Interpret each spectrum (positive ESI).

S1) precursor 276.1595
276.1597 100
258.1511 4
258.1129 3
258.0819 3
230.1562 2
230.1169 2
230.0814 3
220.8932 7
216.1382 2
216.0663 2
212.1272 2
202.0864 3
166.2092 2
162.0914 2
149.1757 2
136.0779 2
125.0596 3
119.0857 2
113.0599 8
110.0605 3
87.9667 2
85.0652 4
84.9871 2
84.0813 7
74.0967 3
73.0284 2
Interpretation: Ion C16H22NO3+, likely [M+H]+ of C16H21NO3; structure open. Eluted at 125 s.
Annotated peaks: 276.1597: precursor; 216.1382: C14H18NO+ loss of C2H4O2; 202.0864: C12H12NO2+ loss of C4H10O; 162.0914: C10H12NO+ loss of C6H10O2; 125.0596: C7H9O2+ loss of C9H13NO; 119.0857: C9H11+ loss of C7H11NO3; 113.0599: C6H9O2+ loss of C10H13NO; 110.0605: C6H8NO+ loss of C10H14O2; 85.0652: C5H9O+ loss of C11H13NO2; 84.0813: C5H10N+ loss of C11H12O3; 74.0967: C4H12N+; 73.0284: C3H5O2+

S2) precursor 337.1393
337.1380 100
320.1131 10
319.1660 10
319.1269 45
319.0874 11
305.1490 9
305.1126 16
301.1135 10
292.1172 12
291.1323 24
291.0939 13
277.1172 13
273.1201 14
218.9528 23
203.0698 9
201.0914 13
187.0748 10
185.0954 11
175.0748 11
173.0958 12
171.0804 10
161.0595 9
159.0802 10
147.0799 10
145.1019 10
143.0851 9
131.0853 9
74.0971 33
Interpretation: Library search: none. No confident formula. Mass differences fit NH3 to 320.1131. Small ions: 145.1019 C11H13+, 74.0971 C4H12N+. Eluted at 126 s.

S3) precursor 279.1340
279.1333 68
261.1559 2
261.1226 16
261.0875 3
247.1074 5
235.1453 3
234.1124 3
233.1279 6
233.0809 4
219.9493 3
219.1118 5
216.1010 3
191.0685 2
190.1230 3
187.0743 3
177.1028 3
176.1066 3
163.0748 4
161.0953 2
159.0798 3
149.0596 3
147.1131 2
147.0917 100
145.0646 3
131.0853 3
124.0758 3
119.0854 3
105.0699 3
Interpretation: Ion C14H19N2O4+, likely [M+H]+ of C14H18N2O4; structure open. Eluted at 127 s.
Ranked candidates for C14H18N2O4 [M+H]+: alpha-ribazole, Cc1cc2ncn(C3OC(CO)C(O)C3O)c2cc1C 12%; other 88%
Annotated peaks: 279.1333: precursor; 233.0809: C13H13O4+ loss of CH6N2; 147.0917: C9H11N2+ loss of C5H8O4

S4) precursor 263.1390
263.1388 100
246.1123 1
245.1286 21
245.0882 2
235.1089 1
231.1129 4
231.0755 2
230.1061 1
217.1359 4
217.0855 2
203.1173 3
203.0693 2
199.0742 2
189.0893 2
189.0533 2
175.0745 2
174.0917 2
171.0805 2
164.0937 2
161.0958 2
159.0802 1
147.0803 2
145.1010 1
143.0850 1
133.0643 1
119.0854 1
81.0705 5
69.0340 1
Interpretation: Ion formula C14H19N2O3+; adduct and structure open. A better scan would help confirm this. Eluted at 128 s.
Annotated peaks: 263.1388: precursor; 246.1123: C14H16NO3+ loss of NH3; 245.1286: C14H17N2O2+ loss of H2O; 235.1089: C12H15N2O3+ loss of C2H4; 231.1129: C13H15N2O2+ loss of CH4O; 174.0917: C11H12NO+ loss of C3H7NO2; 171.0805: C12H11O+ loss of C2H8N2O2; 161.0958: C11H13O+ loss of C3H6N2O2; 159.0802: C11H11O+ loss of C3H8N2O2; 147.0803: C10H11O+ loss of C4H8N2O2; 145.1010: C11H13+ loss of C3H6N2O3; 143.0850: C11H11+ loss of C3H8N2O3; 133.0643: C9H9O+ loss of C5H10N2O2; 119.0854: C9H11+ loss of C5H8N2O3; 81.0705: C6H9+ loss of C8H10N2O3; 69.0340: C4H5O+ loss of C10H14N2O2

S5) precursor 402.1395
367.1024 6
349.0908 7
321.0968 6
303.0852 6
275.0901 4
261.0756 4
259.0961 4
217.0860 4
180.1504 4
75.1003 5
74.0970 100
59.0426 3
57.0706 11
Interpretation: Tentative composition C17H24NO10+. Another ion of the same compound would help confirm this. Eluted at 128 s.
Annotated peaks: 261.0756: C14H13O5+ loss of C3H11NO5; 74.0970: C4H12N+; 57.0706: C4H9+

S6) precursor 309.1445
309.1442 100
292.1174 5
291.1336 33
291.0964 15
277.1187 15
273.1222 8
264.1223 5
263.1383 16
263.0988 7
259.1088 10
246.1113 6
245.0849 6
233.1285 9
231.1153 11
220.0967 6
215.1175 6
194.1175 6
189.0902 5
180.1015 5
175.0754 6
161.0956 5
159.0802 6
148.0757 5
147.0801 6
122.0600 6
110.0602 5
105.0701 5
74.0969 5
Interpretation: Ion C15H21N2O5+, likely [M+H]+ of C15H20N2O5; structure open. Eluted at 129 s.
Annotated peaks: 309.1442: precursor; 277.1187: C14H17N2O4+ loss of CH4O; 259.1088: C14H15N2O3+ loss of CH6O2; 233.1285: C13H17N2O2+ loss of C2H4O3; 220.0967: C12H14NO3+ loss of C3H7NO2; 194.1175: C11H16NO2+ loss of C4H5NO3; 180.1015: C10H14NO2+ loss of C5H7NO3; 175.0754: C11H11O2+ loss of C4H10N2O3; 161.0956: C11H13O+ loss of C4H8N2O4; 159.0802: C11H11O+ loss of C4H10N2O4; 148.0757: C9H10NO+ loss of C6H11NO4; 147.0801: C10H11O+ loss of C5H10N2O4; 122.0600: C7H8NO+ loss of C8H13NO4; 110.0602: C6H8NO+ loss of C9H13NO4; 105.0701: C8H9+; 74.0969: C4H12N+

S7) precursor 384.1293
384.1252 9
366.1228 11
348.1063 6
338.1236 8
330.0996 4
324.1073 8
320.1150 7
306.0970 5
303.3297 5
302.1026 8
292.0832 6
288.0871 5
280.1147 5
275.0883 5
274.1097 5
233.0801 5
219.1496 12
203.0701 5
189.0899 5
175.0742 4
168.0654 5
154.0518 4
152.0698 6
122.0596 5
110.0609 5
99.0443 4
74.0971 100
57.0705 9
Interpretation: Tentative composition C17H22NO9+. A better scan would help confirm this. Eluted at 130 s.
Annotated peaks: 338.1236: C16H20NO7+ loss of CH2O2; 302.1026: C16H16NO5+ loss of CH6O4; 292.0832: C14H14NO6+ loss of C3H8O3; 288.0871: C15H14NO5+ loss of C2H8O4; 203.0701: C12H11O3+ loss of C5H11NO6; 168.0654: C8H10NO3+; 122.0596: C7H8NO+; 110.0609: C6H8NO+; 99.0443: C5H7O2+; 74.0971: C4H12N+; 57.0705: C4H9+

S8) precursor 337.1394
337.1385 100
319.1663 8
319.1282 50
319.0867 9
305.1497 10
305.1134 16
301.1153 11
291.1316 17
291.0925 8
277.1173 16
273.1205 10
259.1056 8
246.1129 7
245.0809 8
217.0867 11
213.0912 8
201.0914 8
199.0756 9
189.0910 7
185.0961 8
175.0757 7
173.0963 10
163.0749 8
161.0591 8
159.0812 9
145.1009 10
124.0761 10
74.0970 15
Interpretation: Ion C16H21N2O6+, likely [M+H]+ of C16H20N2O6; structure open. A better scan would help confirm this. Eluted at 132 s.
Annotated peaks: 337.1385: precursor; 305.1134: C15H17N2O5+ loss of CH4O; 259.1056: C11H17NO6+•; 246.1129: C14H16NO3+ loss of C2H5NO3; 245.0809: C14H13O4+ loss of C2H8N2O2; 217.0867: C13H13O3+ loss of C3H8N2O3; 213.0912: C14H13O2+ loss of C2H8N2O4; 201.0914: C13H13O2+ loss of C3H8N2O4; 199.0756: C13H11O2+ loss of C3H10N2O4; 189.0910: C12H13O2+ loss of C4H8N2O4; 185.0961: C13H13O+ loss of C3H8N2O5; 175.0757: C11H11O2+ loss of C5H10N2O4; 173.0963: C12H13O+ loss of C4H8N2O5; 163.0749: C10H11O2+ loss of C6H10N2O4; 159.0812: C11H11O+ loss of C5H10N2O5; 145.1009: C11H13+ loss of C5H8N2O6; 124.0761: C7H10NO+; 74.0970: C4H12N+

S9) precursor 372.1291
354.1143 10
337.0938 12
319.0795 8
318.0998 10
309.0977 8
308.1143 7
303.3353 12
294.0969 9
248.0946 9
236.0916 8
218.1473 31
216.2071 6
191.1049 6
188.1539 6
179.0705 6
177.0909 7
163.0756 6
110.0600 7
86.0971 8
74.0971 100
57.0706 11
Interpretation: Tentative composition C16H22NO9+. Eluted at 132 s.
Annotated peaks: 337.0938: C16H17O8+ loss of H2O + NH3; 309.0977: C15H17O7+ loss of CH5NO2; 308.1143: C15H18NO6+ loss of CH2O2 + H2O; 236.0916: C12H14NO4+ loss of C4H8O5; 179.0705: C10H11O3+ loss of C6H11NO6; 177.0909: C11H13O2+ loss of C5H9NO7; 163.0756: C10H11O2+; 110.0600: C6H8NO+; 86.0971: C5H12N+; 74.0971: C4H12N+; 57.0706: C4H9+

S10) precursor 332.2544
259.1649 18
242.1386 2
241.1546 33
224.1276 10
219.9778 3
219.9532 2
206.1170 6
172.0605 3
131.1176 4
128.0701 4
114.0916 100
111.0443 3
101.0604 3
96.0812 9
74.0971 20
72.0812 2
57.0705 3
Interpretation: Tentative composition C16H34N3O4+. Eluted at 133 s.
Annotated peaks: 114.0916: C6H12NO+; 96.0812: C6H10N+; 74.0971: C4H12N+

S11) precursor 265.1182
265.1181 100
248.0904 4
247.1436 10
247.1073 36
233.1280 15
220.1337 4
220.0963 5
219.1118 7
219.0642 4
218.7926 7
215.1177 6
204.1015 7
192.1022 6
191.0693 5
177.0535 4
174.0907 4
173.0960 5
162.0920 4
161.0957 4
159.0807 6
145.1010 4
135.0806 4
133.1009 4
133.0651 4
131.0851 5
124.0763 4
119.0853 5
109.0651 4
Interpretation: Ion formula C13H17N2O4+; adduct and structure open. A better scan would help confirm this. Eluted at 134 s.

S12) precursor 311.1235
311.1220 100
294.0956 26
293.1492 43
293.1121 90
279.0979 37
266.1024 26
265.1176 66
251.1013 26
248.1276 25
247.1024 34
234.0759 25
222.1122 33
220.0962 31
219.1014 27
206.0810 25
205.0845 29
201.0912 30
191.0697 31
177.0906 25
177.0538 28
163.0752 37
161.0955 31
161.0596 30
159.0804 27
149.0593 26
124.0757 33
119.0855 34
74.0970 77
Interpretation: Tentative composition C14H19N2O6+. A better scan would help confirm this. Eluted at 135 s.
Annotated peaks: 311.1220: precursor; 279.0979: C13H15N2O5+ loss of CH4O; 266.1024: C13H16NO5+ loss of CH3NO; 234.0759: C12H12NO4+ loss of C2H7NO2; 222.1122: C12H16NO3+ loss of C2H3NO3; 219.1014: C13H15O3+ loss of CH4N2O3; 206.0810: C11H12NO3+ loss of C3H7NO3; 201.0912: C13H13O2+ loss of CH6N2O4; 177.0906: C11H13O2+ loss of C3H6N2O4; 163.0752: C10H11O2+ loss of C4H8N2O4; 161.0596: C10H9O2+ loss of C4H10N2O4; 159.0804: C11H11O+ loss of C3H8N2O5; 149.0593: C9H9O2+ loss of C5H10N2O4; 124.0757: C7H10NO+ loss of C7H9NO5; 119.0855: C9H11+ loss of C5H8N2O6; 74.0970: C4H12N+

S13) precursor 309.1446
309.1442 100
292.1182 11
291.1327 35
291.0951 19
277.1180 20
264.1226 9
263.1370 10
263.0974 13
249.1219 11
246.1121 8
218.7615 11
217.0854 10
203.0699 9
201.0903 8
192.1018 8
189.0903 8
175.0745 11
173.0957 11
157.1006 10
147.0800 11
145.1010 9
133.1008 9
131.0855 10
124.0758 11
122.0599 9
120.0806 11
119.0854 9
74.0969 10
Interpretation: Ion formula C15H21N2O5+; adduct and structure open. A better scan would help confirm this. Eluted at 136 s.

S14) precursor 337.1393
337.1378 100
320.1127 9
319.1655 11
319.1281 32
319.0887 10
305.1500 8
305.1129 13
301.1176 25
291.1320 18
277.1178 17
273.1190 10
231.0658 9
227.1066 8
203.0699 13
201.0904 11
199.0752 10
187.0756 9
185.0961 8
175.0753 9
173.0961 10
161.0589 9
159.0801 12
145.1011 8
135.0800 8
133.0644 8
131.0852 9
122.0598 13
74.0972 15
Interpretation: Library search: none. No confident formula. Mass differences fit NH3 to 320.1127, CH4O to 305.1129. Eluted at 137 s.

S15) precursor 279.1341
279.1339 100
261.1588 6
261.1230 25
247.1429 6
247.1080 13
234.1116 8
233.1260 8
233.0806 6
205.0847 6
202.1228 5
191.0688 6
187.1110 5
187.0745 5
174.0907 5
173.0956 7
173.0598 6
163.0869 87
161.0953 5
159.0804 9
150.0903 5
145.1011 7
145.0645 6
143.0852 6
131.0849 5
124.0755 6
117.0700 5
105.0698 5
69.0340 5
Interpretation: Tentative composition C14H19N2O4+. Eluted at 138 s.
Annotated peaks: 279.1339: precursor; 247.1080: C13H15N2O3+ loss of CH4O; 233.0806: C13H13O4+ loss of CH6N2; 202.1228: C13H16NO+ loss of CH3NO3; 173.0956: C12H13O+ loss of C2H6N2O3; 173.0598: C11H9O2+ loss of C3H10N2O2; 163.0869: C9H11N2O+ loss of C5H8O3; 159.0804: C11H11O+ loss of C3H8N2O3; 145.1011: C11H13+ loss of C3H6N2O4; 145.0645: C10H9O+ loss of C4H10N2O3; 143.0852: C11H11+ loss of C3H8N2O4; 124.0755: C7H10NO+ loss of C7H9NO3; 117.0700: C9H9+ loss of C5H10N2O4; 105.0698: C8H9+ loss of C6H10N2O4; 69.0340: C4H5O+

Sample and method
Source given for the study: environmental samples
MS platform: Q Exactive
Run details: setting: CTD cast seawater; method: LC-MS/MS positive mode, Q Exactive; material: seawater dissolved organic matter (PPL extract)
Dataset: LC-MS/MS based (pos mode) non-targeted Metabolomics from PPL solid-extracted DOM from EXPORTS ReRun
Repository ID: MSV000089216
